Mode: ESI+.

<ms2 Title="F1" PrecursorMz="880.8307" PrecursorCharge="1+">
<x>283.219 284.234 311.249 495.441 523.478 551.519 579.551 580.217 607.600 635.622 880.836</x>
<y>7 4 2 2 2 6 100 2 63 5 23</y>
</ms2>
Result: Best ion formula, uncertain: C55H110NO6+. A better scan would help confirm this. Observed at 1785 s.

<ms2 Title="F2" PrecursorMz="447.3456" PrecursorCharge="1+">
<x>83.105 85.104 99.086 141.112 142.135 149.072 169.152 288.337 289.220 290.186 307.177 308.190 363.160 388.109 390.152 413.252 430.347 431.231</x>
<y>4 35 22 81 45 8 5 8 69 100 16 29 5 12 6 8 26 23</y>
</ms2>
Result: Best ion formula, uncertain: C28H47O4+. Some main peaks are unassigned, so the spectrum may be mixed. Observed at 1789 s.

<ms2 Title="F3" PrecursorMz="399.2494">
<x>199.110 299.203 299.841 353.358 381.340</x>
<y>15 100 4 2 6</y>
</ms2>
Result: Composition C18H40O7P+; not identified further. A better scan would help confirm this. Some main peaks are unassigned, so the spectrum may be mixed. Observed at 1799 s.

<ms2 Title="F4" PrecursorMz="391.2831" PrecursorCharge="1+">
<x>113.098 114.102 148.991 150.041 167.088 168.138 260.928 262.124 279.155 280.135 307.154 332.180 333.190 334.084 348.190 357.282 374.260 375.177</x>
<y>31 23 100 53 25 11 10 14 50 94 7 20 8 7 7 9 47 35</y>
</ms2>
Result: Composition C24H39O4+; not identified further. A better scan would help confirm this. Some main peaks are unassigned, so the spectrum may be mixed. Observed at 1803 s.

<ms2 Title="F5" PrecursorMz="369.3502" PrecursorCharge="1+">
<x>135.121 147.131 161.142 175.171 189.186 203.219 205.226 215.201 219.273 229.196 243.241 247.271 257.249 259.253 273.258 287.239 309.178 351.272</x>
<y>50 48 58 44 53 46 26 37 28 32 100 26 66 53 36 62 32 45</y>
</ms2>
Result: Best ion formula, uncertain: C27H45+. A better scan would help confirm this. Some main peaks are unassigned, so the spectrum may be mixed. Observed at 1804 s.

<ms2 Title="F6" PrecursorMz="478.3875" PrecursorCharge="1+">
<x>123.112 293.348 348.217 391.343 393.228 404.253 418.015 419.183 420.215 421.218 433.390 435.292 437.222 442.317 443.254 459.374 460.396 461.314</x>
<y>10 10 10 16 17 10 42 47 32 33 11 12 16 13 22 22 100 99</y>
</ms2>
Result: Best ion formula, uncertain: C29H52NO4+. Observed at 1807 s.

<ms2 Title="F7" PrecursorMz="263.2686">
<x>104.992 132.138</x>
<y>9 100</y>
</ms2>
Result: Best ion formula, uncertain: C14H35N2O2+. Observed at 1814 s.
Fragment ions: m/z 132.138 C7H18NO+

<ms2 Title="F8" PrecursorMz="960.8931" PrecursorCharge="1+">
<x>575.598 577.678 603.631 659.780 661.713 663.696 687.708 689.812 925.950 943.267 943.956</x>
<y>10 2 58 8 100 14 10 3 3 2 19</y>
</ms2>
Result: Composition C61H118NO6+; not identified further. A better scan would help confirm this. Observed at 1823 s.

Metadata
Acquired on: LTQ Velos ETD
This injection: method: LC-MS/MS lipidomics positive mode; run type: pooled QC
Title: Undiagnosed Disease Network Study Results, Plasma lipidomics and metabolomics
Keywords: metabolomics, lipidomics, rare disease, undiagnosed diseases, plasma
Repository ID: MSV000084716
